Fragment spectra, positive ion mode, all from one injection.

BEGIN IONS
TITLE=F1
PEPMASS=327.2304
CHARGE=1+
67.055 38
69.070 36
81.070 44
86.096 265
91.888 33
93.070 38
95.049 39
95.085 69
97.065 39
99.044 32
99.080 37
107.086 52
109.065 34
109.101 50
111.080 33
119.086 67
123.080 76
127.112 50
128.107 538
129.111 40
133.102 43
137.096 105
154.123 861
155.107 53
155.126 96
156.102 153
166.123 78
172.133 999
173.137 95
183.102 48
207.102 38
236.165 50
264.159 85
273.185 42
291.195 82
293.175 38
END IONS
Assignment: Fragments with one fitting formula: 137.096 C9H13O+, 123.080 C8H11O+, 119.086 C9H11+, 95.085 C7H11+, 86.096 C5H12N+. Commonly read as 86.096 (leucine or isoleucine immonium), though other structures fit. Formula: undetermined. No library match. Elutes at 3.6 min.

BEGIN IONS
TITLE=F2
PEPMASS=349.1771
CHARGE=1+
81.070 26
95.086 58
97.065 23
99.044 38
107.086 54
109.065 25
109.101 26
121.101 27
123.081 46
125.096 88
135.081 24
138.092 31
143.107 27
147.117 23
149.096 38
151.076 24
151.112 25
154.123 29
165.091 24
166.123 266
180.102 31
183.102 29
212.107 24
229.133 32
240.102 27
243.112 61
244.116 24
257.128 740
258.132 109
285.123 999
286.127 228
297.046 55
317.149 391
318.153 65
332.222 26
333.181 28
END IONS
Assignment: Fragment formulas: 285.123 C16H17N2O3+, 257.128 C15H17N2O2+. Likely formula C18H24N2O5 ([M+H]+, ion C18H25N2O5+). Estimated probability 0.90. Elutes at 3.7 min.

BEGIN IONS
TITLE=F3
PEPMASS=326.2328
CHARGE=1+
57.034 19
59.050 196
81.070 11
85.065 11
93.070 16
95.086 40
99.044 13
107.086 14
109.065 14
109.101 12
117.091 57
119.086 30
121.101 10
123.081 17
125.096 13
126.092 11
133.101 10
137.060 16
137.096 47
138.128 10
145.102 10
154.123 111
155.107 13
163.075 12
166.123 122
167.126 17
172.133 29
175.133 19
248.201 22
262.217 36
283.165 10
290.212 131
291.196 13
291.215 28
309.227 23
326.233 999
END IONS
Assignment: Mass differences fit 2 H2O to 290.212, CH2O2 + H2O to 262.217. Likely formula C18H31NO4 ([M+H]+, ion C18H32NO4+). Estimated probability 0.79. Elutes at 3.1 min.
Possible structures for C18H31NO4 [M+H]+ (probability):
- O=C(O)CC1(CNCC2(CC(=O)O)CCCCC2)CCCCC1 (13%)
- none of these (87%)

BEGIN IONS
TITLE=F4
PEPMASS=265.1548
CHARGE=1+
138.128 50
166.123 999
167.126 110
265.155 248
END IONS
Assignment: Tentative composition C14H21N2O3+. Estimated probability 0.77. Elutes at 3.4 min.

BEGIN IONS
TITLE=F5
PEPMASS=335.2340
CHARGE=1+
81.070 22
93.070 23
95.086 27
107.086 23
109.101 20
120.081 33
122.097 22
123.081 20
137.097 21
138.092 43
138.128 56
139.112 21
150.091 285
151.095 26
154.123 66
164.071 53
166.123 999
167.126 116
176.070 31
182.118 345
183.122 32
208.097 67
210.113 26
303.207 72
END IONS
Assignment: Fragments with one fitting formula: 166.123 C10H16NO+, 154.123 C9H16NO+, 150.091 C9H12NO+, 138.128 C9H16N+. Ranked ion formulas (unconfirmed): C19H31N2O3+ (score 0.49, explains 88%). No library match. Elutes at 3.6 min.

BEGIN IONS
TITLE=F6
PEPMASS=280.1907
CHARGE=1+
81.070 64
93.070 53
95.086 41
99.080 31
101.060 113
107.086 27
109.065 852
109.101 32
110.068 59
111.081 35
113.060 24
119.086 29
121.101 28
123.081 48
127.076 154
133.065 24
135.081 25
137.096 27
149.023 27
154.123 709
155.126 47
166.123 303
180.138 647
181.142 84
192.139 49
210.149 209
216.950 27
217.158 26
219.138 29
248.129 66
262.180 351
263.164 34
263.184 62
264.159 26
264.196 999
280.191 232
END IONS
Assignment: Mass differences fit H2O to 262.180. Ion formula C16H26NO3+; adduct and structure open. Estimated probability 0.99. Elutes at 4.0 min.

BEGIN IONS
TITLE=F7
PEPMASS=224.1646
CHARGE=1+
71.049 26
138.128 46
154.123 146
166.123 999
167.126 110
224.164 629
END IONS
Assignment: [M+H]+ of C13H21NO2; best candidate, uncertain: 2-(3-oxobutyl)-2-azaspiro[4.5]decan-3-one, CC(=O)CCN1CC2(CCCCC2)CC1=O. Estimated probability 0.56. Elutes at 3.6 min.
Possible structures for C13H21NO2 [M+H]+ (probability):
- 2-(3-oxobutyl)-2-azaspiro[4.5]decan-3-one, CC(=O)CCN1CC2(CCCCC2)CC1=O (56%)
- none of these (44%)

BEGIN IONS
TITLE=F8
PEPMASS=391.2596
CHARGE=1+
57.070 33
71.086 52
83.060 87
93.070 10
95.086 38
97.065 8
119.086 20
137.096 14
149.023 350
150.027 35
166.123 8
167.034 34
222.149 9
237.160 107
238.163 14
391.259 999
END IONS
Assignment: Fragments with one fitting formula: 119.086 C9H11+, 95.086 C7H11+, 83.060 C4H7N2+, 71.086 C5H11+, 57.070 C4H9+. Ranked ion formulas (unconfirmed): C22H35N2O4+ (score 0.73, explains 91%). The first would be C22H34N2O4 as [M+H]+. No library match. Elutes at 3.5 min.

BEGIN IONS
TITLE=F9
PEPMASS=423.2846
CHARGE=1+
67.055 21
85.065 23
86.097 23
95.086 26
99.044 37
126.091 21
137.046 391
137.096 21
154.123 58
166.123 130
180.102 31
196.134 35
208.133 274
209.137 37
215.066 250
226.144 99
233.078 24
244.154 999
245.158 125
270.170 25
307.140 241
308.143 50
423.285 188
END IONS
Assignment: Fragments with one fitting formula: 166.123 C10H16NO+, 154.123 C9H16NO+, 137.046 C5H5N4O+. Formula: undetermined. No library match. Elutes at 3.2 min.

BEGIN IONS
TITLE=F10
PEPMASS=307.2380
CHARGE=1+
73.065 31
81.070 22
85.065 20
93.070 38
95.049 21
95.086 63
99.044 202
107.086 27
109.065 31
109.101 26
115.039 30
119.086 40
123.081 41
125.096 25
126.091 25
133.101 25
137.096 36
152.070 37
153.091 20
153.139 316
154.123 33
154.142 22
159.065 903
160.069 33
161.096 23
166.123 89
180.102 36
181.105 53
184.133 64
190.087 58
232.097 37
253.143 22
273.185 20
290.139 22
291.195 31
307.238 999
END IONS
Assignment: Tentative composition C18H31N2O2+. This ion alone may not settle the call. Elutes at 3.3 min.

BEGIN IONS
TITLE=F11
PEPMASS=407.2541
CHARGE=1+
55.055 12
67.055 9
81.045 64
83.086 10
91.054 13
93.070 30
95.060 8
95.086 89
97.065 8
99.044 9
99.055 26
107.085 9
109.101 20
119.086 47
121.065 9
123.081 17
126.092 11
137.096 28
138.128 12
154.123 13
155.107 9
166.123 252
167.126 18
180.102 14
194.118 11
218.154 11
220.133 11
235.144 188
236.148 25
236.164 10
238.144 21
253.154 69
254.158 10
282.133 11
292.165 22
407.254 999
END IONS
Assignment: Tentative composition C22H35N2O5+. Estimated probability 0.59. Elutes at 3.3 min.

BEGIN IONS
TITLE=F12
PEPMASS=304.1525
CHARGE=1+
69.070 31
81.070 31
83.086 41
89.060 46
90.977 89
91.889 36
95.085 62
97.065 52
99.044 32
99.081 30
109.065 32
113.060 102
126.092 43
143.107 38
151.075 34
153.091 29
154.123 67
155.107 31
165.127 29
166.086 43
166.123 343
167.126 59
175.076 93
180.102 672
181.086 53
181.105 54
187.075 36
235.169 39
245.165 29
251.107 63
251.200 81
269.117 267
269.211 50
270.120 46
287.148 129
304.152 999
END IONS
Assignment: Likely formula C15H23NO4 ([M+Na]+, ion C15H23NNaO4+). This ion alone may not settle the call. Estimated probability 0.86. Elutes at 3.7 min.

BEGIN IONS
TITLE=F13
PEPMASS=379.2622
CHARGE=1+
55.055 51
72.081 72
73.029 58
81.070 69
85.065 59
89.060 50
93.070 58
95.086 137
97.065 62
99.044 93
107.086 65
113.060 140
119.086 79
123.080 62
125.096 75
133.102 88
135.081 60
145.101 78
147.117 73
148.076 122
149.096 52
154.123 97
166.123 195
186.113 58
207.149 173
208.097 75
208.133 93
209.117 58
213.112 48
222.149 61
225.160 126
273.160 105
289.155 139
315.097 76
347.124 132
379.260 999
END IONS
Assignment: Fragments with one fitting formula: 166.123 C10H16NO+, 154.123 C9H16NO+, 113.060 C6H9O2+, 99.044 C5H7O2+, 95.086 C7H11+. Formula: undetermined. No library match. Elutes at 3.6 min.

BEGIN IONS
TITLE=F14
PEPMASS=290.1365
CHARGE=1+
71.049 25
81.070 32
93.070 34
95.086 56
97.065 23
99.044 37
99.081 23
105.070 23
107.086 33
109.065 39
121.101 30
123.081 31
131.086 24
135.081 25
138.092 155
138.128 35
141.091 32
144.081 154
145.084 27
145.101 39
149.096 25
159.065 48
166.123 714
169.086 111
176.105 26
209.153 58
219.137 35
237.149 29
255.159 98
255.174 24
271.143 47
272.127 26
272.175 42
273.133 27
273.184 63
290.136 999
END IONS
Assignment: Tentative composition C14H21NNaO4+. Estimated probability 0.63. Elutes at 3.4 min.

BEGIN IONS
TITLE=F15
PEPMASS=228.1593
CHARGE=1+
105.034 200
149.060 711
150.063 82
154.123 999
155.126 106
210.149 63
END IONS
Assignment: Likely formula C12H21NO3 ([M+H]+, ion C12H22NO3+). Estimated probability 0.74. Elutes at 3.2 min.
Possible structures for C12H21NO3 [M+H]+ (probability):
- 2-[1-[(propanoylamino)methyl]cyclohexyl]acetic acid, CCC(=O)NCC1(CC(=O)O)CCCCC1 (41%)
- none of these (59%)

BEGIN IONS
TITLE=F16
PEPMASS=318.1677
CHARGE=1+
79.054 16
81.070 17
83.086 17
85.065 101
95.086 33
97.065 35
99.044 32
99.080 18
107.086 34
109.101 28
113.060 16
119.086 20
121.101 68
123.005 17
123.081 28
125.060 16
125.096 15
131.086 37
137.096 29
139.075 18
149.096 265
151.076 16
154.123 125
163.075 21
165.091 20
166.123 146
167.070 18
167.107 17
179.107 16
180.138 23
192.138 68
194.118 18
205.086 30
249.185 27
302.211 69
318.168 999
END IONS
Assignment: Likely formula C16H25NO4 ([M+Na]+, ion C16H25NNaO4+). This ion alone may not settle the call. Estimated probability 0.86. Elutes at 4.0 min.

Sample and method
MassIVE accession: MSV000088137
